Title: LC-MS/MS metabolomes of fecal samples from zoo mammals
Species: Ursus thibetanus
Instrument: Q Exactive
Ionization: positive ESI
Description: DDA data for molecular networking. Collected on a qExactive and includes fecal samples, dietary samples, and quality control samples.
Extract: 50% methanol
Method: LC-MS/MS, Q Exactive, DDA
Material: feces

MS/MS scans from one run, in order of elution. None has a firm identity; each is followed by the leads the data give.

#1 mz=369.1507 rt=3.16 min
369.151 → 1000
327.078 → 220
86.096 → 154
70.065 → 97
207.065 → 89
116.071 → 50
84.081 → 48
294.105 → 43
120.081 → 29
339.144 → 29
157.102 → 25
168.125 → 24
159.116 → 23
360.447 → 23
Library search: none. No formula scored well. By mass alone: 120.081 C8H10N+, 116.071 C5H10NO2+, 86.096 C5H12N+, 84.081 C5H10N+, 70.065 C4H8N+. Possible markers: 86.096 (leucine or isoleucine immonium), 84.081 (lysine or pipecolate immonium), 70.065 (proline immonium).

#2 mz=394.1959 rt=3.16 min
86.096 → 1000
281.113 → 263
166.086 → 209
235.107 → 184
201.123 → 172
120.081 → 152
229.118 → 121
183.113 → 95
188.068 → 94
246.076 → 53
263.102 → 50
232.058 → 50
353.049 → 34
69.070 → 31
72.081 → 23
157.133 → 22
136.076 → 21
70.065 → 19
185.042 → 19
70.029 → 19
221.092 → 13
C19H28N3O6+; most likely C19H27N3O6 as [M+H]+. No structure assigned. Estimated probability 0.99.
Ranked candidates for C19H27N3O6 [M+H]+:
Ile-Asp-Phe, CCC(C)C(N)C(=O)NC(CC(=O)O)C(=O)NC(Cc1ccccc1)C(=O)O 30%
Leu-Asp-Phe, CC(C)CC(N)C(=O)NC(CC(=O)O)C(=O)NC(Cc1ccccc1)C(=O)O 12%
other 58%
Peak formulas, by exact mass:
281.113: C13H17N2O5+
263.102: C13H15N2O4+
246.076: C13H12NO4+
235.107: C12H15N2O3+
229.118: C10H17N2O4+
201.123: C9H17N2O3+
183.113: C9H15N2O2+
166.086: C9H12NO2+
120.081: C8H10N+
86.096: C5H12N+

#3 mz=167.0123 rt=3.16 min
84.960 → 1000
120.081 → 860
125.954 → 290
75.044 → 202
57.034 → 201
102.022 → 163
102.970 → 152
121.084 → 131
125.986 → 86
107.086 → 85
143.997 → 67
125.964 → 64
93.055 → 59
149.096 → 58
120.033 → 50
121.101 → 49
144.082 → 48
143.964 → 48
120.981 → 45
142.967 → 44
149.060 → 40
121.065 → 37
Probably not a sample metabolite as such: calcium adduct ion, CaC5H7N2O2+. This scan alone may not settle the call. Estimated probability 0.84.

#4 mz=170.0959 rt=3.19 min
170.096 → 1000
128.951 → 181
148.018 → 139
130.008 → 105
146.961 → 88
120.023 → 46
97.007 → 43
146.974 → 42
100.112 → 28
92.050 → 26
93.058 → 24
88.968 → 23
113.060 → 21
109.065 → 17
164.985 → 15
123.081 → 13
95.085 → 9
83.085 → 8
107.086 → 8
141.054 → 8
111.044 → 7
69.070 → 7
Ion formula probably C12H12N+.

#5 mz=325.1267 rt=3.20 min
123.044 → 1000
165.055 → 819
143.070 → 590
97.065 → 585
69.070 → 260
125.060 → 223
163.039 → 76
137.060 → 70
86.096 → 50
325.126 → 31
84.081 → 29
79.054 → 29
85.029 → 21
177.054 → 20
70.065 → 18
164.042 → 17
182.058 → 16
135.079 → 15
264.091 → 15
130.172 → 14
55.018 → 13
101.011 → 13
C16H21O7+; most likely C16H20O7 as [M+H]+. No structure assigned. Estimated probability 0.83.
Peak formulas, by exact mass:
325.126: C16H21O7+ (precursor)
165.055: C9H9O3+
163.039: C9H7O3+
143.070: C7H11O3+
137.060: C8H9O2+
125.060: C7H9O2+
123.044: C7H7O2+
97.065: C6H9O+
69.070: C5H9+

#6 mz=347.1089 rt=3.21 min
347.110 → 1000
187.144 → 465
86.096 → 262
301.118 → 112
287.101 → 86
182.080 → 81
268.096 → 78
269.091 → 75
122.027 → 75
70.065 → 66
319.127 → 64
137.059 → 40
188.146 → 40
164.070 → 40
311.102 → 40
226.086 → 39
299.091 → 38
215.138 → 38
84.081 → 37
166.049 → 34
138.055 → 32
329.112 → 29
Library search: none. No formula scored well. By mass alone: 166.049 C8H8NO3+, 138.055 C7H8NO2+, 86.096 C5H12N+, 84.081 C5H10N+, 70.065 C4H8N+. Possible markers: 86.096 (leucine or isoleucine immonium).

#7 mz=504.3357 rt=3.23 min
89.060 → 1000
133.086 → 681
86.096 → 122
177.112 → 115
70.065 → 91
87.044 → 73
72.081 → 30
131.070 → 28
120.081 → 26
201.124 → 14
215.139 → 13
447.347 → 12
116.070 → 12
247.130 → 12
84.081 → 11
Tentatively CCOCCOCCOCCOCCOCCOCCOCCOCCOCCOCCO (C22H46O11, [M+NH4]+). Likely class: Organooxygen compounds. Estimated probability 0.62.
Ranked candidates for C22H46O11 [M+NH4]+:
CCOCCOCCOCCOCCOCCOCCOCCOCCOCCOCCO 62%
OCCOCCOCCOCCOCCCCOCCOCCOCCOCCOCCO 3%
other 35%
Peak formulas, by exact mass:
177.112: C8H17O4+
133.086: C6H13O3+
89.060: C4H9O2+
87.044: C4H7O2+

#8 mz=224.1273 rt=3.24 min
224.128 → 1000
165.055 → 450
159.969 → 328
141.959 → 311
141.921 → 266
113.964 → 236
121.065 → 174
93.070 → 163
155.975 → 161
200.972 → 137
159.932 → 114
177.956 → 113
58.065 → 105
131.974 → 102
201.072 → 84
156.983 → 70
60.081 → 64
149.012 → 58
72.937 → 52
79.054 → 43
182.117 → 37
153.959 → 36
Ion formula probably C12H18NO3+. This scan alone may not settle the call.

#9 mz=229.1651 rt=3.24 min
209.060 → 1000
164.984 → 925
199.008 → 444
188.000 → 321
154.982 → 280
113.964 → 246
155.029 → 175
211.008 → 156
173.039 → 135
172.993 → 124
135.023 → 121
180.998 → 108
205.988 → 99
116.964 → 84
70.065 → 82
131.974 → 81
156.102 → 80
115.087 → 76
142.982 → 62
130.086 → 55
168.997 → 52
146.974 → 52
Ion formula probably C10H21N4O2+. The call may need more than this one scan. Some main peaks are unassigned, so the spectrum may be mixed.

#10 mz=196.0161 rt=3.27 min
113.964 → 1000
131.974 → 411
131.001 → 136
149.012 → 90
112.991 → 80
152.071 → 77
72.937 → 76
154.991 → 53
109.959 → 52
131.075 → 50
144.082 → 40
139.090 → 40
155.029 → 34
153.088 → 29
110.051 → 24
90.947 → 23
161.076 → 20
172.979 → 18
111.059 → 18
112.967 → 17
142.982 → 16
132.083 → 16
Probably not a sample metabolite as such: iron adduct ion, FeC6H10N3O+. Estimated probability 0.86.

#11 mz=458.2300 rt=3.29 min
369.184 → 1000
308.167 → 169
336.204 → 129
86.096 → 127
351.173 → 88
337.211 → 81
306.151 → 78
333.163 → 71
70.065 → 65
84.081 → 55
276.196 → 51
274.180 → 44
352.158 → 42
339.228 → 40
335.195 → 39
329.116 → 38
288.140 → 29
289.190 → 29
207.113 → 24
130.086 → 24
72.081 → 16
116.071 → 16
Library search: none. No formula scored well. By mass alone: 86.096 C5H12N+, 84.081 C5H10N+, 70.065 C4H8N+.

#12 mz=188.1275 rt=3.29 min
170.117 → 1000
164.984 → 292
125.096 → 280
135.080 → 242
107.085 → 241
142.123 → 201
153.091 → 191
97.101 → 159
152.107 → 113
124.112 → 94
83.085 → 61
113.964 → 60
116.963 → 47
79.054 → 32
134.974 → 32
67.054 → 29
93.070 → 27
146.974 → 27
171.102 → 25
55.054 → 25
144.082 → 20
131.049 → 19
Tentatively 9-amino-9-oxononanoic acid, NC(=O)CCCCCCCC(=O)O (C9H17NO3, [M+H]+). Likely class: Fatty Acyls. Estimated probability 0.51.
Ranked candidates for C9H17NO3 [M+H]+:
9-amino-9-oxononanoic acid, NC(=O)CCCCCCCC(=O)O 51%
8-amino-7-oxononanoic acid, CC(N)C(=O)CCCCCC(=O)O 7%
8-amino-2-methyl-8-oxooctanoic acid, CC(CCCCCC(N)=O)C(=O)O 5%
other 37%
Peak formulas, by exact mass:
170.117: C9H16NO2+ loss of H2O
153.091: C9H13O2+ loss of H2O + NH3
152.107: C9H14NO+ loss of 2 H2O
142.123: C8H16NO+ loss of CH2O2
135.080: C9H11O+ loss of 2 H2O + NH3
125.096: C8H13O+ loss of CH5NO2
124.112: C8H14N+ loss of CH2O2 + H2O
107.085: C8H11+ loss of CH7NO3
97.101: C7H13+ loss of C2H5NO3
83.085: C6H11+

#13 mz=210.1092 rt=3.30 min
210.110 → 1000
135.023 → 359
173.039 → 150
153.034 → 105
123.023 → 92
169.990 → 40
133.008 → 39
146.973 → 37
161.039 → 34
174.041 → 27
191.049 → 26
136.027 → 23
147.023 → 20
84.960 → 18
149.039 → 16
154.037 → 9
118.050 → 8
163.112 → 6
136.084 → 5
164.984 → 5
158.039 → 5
The ion is C9H17NNaO3+. This ion alone may not settle the call.

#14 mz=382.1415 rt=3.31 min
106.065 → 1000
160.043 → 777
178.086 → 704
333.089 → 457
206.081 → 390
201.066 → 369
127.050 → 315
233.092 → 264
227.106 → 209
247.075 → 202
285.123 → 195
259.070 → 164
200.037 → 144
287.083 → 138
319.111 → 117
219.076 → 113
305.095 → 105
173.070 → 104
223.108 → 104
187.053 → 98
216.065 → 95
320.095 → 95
C17H24N3O5S+; most likely C17H23N3O5S as [M+H]+. No structure assigned. Estimated probability 0.81.
Ranked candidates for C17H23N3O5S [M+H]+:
COC(=O)C(NC(=O)C(N)c1ccccc1)C1NC(C(=O)O)C(C)(C)S1 (in silico) 14%
other 86%
Peak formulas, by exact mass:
333.089: C16H17N2O4S+ loss of CH7NO
320.095: C16H18NO4S+ loss of CH6N2O
319.111: C16H19N2O3S+ loss of CH5NO2
305.095: C15H17N2O3S+ loss of C2H7NO2
285.123: C16H17N2O3+ loss of CH7NO2S
247.075: C9H15N2O4S+
233.092: C12H13N2O3+
223.108: C11H15N2O3+
219.076: C11H11N2O3+
206.081: C11H12NO3+
201.066: C11H9N2O2+
200.037: C8H10NO3S+
178.086: C10H12NO2+
173.070: C10H9N2O+
160.043: C6H10NO2S+
127.050: C5H7N2O2+
106.065: C7H8N+

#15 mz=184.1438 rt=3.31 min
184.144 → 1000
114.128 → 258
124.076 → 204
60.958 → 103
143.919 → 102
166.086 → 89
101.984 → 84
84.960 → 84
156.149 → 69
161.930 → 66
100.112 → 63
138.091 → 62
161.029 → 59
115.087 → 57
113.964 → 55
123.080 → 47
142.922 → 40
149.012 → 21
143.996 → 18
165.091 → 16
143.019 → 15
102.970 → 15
C9H18N3O+; most likely C9H17N3O as [M+H]+. No structure assigned. This scan alone may not settle the call. Estimated probability 0.83.
Ranked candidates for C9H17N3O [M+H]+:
CCCCCC1C(=O)N=C(N)N1C (in silico) 13%
other 87%
Peak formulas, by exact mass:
184.144: C9H18N3O+ (precursor)
156.149: C8H18N3+ loss of CO
138.091: C8H12NO+ loss of CH6N2
124.076: C7H10NO+ loss of C2H8N2
123.080: C8H11O+ loss of CH7N3
115.087: C5H11N2O+ loss of C4H7N
114.128: C7H16N+ loss of C2H2N2O
100.112: C6H14N+ loss of C3H4N2O

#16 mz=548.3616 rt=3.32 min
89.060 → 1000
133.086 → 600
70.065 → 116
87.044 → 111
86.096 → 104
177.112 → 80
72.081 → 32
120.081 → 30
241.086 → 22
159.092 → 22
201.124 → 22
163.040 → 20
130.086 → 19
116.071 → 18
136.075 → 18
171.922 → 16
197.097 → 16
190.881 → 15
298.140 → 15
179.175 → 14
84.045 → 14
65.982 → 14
Ion formula probably C24H54NO12+. Estimated probability 0.66.
Peak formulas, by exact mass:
177.112: C8H17O4+
133.086: C6H13O3+
89.060: C4H9O2+
87.044: C4H7O2+
86.096: C5H12N+
70.065: C4H8N+

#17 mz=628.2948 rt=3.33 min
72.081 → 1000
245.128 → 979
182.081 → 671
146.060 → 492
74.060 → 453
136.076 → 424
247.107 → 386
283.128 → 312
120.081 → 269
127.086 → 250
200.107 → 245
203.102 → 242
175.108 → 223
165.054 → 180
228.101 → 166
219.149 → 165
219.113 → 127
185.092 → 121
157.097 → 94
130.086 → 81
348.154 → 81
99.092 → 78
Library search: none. Tentative formulas, best first: C31H42N5O9+ (100% of fragment height). By mass alone: 157.097 C7H13N2O2+, 136.076 C8H10NO+, 130.086 C6H12NO2+, 127.086 C6H11N2O+, 120.081 C8H10N+, 99.092 C5H11N2+, 74.060 C3H8NO+, 72.081 C4H10N+. Possible markers: 136.076 (tyrosine immonium), 120.081 (phenylalanine immonium).

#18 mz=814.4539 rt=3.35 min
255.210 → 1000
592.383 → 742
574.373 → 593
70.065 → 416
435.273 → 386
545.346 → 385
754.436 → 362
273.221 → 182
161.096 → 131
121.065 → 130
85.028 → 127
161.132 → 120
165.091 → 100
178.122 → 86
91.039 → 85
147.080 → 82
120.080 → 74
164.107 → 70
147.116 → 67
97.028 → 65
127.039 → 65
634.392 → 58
C41H68NO15+; most likely C41H67NO15 as [M+H]+. No structure assigned. Estimated probability 0.73.
Peak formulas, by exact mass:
754.436: C39H64NO13+ loss of C2H4O2
592.383: C33H54NO8+
574.373: C33H52NO7+
545.346: C32H49O7+
435.273: C25H39O6+
273.221: C19H29O+
255.210: C19H27+
178.122: C11H16NO+
165.091: C10H13O2+
164.107: C10H14NO+
161.132: C12H17+
161.096: C11H13O+
147.116: C11H15+
147.080: C10H11O+
127.039: C6H7O3+
121.065: C8H9O+
120.080: C8H10N+
97.028: C5H5O2+
91.039: C3H7O3+
85.028: C4H5O2+
70.065: C4H8N+

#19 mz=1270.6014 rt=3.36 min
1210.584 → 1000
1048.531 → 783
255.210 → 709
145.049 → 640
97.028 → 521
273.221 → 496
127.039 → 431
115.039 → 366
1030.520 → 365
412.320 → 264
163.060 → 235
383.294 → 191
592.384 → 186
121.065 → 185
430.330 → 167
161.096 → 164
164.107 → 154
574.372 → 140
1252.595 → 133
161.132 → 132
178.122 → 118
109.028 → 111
[M+H]+ of C58H95NO29; a weak lead is Esculeoside A, CC(=O)OC1CC(COC2OC(CO)C(O)C(O)C2O)CNC12OC1CC3C4CCC5CC(OC6OC(CO)C(OC7OC(CO)C(O)C(OC8OCC(O)C(O)C8O)C7OC7OC(CO)C(O)C(O)C7O)C(O)C6O)CCC5(C)C4CCC3(C)C1C2C or something close to it. Estimated probability 0.52.
Ranked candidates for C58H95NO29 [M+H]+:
Esculeoside A, CC(=O)OC1CC(COC2OC(CO)C(O)C(O)C2O)CNC12OC1CC3C4CCC5CC(OC6OC(CO)C(OC7OC(CO)C(O)C(OC8OCC(O)C(O)C8O)C7OC7OC(CO)C(O)C(O)C7O)C(O)C6O)CCC5(C)C4CCC3(C)C1C2C 35%
CC(=O)OC1C(OC2OC(CO)C(O)C(O)C2O)C(C)CNC12OC1CC3C4CCC5CC(OC6OC(CO)C(OC7OC(CO)C(O)C(OC8OCC(O)C(O)C8O)C7OC7OC(CO)C(O)C(O)C7O)C(O)C6O)CCC5(C)C4CCC3(C)C1C2C 6%
CC(=O)OC1CC(COC2OC(CO)C(O)C(O)C2O)CNC12OC1CC3C4CCC5CC(OC6OC(CO)C(OC7OC(CO)C(O)C(O)C7OC7OC(CO)C(O)C(OC8OCC(O)C(O)C8O)C7O)C(O)C6O)CCC5(C)C4CCC3(C)C1C2C 3%
CC(=O)OC1CC(COC2OC(CO)C(O)C(O)C2O)CNC12OC1CC3C4CCC5CC(OC6OC(CO)C(OC7OC(CO)C(OC8OCC(O)C(O)C8O)C(O)C7OC7OC(CO)C(O)C(O)C7O)C(O)C6O)CCC5(C)C4CCC3(C)C1C2C 3%
other 53%
Peak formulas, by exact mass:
1252.595: C58H94NO28+ loss of H2O
1210.584: C56H92NO27+ loss of C2H4O2
1048.531: C50H82NO22+
1030.520: C50H80NO21+
430.330: C27H44NO3+
412.320: C27H42NO2+
383.294: C26H39O2+
273.221: C19H29O+
255.210: C19H27+
178.122: C11H16NO+
164.107: C10H14NO+
163.060: C6H11O5+
161.132: C12H17+
161.096: C11H13O+
145.049: C6H9O4+
127.039: C6H7O3+
121.065: C8H9O+
115.039: C5H7O3+
109.028: C6H5O2+
97.028: C5H5O2+

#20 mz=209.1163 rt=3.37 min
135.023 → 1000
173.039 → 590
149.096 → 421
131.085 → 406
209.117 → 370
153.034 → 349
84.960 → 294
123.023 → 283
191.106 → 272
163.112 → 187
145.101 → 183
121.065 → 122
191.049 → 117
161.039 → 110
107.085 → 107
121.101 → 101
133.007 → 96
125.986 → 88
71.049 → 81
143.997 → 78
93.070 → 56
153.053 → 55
Ion formula probably C12H17O3+.

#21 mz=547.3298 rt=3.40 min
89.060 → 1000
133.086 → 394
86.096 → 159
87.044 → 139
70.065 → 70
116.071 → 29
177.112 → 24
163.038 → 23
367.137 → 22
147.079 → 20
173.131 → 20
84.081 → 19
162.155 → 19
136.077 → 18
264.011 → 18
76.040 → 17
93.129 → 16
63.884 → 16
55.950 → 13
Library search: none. No formula scored well. By mass alone: 133.086 C6H13O3+, 89.060 C4H9O2+, 87.044 C4H7O2+, 86.096 C5H12N+, 70.065 C4H8N+. Possible markers: 133.086 (polyethylene glycol unit), 89.060 (polyethylene glycol unit), 86.096 (leucine or isoleucine immonium).

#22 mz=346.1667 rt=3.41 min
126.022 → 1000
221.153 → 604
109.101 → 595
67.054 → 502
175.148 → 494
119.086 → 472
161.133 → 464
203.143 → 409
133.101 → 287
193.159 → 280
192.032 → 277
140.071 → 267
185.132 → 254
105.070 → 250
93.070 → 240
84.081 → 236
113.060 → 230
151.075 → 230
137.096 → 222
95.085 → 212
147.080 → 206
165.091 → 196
A weak lead: FA 14:3;O amide of taurine, C16H27NO5S, [M+H]+. Estimated probability 0.57.
Peak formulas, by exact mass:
221.153: C14H21O2+
203.143: C14H19O+
193.159: C13H21O+
192.032: C6H10NO4S+
185.132: C14H17+
175.148: C13H19+
165.091: C10H13O2+
161.133: C12H17+
151.075: C9H11O2+
147.080: C10H11O+
140.071: C7H10NO2+
137.096: C9H13O+
133.101: C10H13+
126.022: C2H8NO3S+
119.086: C9H11+
113.060: C6H9O2+
109.101: C8H13+
105.070: C8H9+
95.085: C7H11+
93.070: C7H9+
84.081: C5H10N+
67.054: C5H7+
